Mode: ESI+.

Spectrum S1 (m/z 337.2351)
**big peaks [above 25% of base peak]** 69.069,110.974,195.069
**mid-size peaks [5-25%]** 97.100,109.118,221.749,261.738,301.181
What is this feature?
The ion is C18H34NaO4+. Another ion of the same compound would help confirm this. Much of the strong signal is not assigned to this ion. Retention time: 9.4 min.

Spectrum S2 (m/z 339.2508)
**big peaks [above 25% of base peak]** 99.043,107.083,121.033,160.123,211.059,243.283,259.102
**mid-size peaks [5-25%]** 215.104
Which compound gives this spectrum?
Best ion formula, uncertain: C18H36NaO4+. Much of the strong signal is not assigned to this ion. Retention time: 9.4 min.

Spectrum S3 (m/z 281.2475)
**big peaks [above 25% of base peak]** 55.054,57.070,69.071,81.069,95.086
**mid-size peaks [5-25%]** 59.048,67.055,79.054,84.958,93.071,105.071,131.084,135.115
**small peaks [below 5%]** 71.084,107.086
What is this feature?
The ion is C18H33O2+. Likely class: Fatty Acyls. (p = 1.00). Retention time: 9.5 min.
Annotated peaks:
95.086 C7H11+
79.054 C6H7+
69.071 C5H9+
67.055 C5H7+
59.048 C3H7O+
57.070 C4H9+
55.054 C4H7+

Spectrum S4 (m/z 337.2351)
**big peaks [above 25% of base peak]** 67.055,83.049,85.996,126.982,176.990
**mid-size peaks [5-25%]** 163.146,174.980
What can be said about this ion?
The ion is C18H34NaO4+. Another ion of the same compound would help confirm this. Retention time: 9.5 min.

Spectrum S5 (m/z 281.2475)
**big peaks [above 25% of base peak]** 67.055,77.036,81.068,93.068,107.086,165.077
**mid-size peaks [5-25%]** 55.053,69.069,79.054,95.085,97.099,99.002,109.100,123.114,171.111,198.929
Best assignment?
The ion is C18H33O2+. Much of the strong signal is not assigned to this ion. Retention time: 9.5 min.

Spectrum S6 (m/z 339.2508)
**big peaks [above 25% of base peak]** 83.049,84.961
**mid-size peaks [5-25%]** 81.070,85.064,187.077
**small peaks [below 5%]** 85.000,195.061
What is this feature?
Fragments with one fitting formula: 83.049 C5H7O+, 81.070 C6H9+. Retention time: 9.5 min.

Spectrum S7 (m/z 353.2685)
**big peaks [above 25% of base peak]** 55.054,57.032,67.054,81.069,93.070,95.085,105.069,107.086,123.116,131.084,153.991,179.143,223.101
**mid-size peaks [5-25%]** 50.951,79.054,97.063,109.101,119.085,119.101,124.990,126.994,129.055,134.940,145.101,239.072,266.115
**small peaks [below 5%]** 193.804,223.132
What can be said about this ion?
C21H37O4+; most likely C21H36O4 as [M+H]+. No structure assigned. (p = 0.80). Retention time: 9.5 min.
Annotated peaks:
179.143 C12H19O+
145.101 C11H13+
129.055 C6H9O3+
119.085 C9H11+
109.101 C8H13+
107.086 C8H11+
105.069 C8H9+
95.085 C7H11+
93.070 C7H9+
81.069 C6H9+
79.054 C6H7+
67.054 C5H7+
55.054 C4H7+

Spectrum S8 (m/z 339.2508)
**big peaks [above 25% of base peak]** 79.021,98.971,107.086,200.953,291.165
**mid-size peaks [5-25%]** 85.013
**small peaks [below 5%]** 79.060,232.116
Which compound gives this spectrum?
Best ion formula, uncertain: C18H36NaO4+. Much of the strong signal is not assigned to this ion. Retention time: 9.5 min.

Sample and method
Species: Austrobuxus carunculatus
Preparation in this study: Fruit extracted with ethyl acetate; Agilent 6540 Q-TOF LC-MS/MS, DDA, positive ionisation.
This injection: extract: ethyl acetate; material: fruit; method: Agilent 6540 Q-TOF, DDA, positive mode
Data set: Austrobuxus carunculatus submission
Accession: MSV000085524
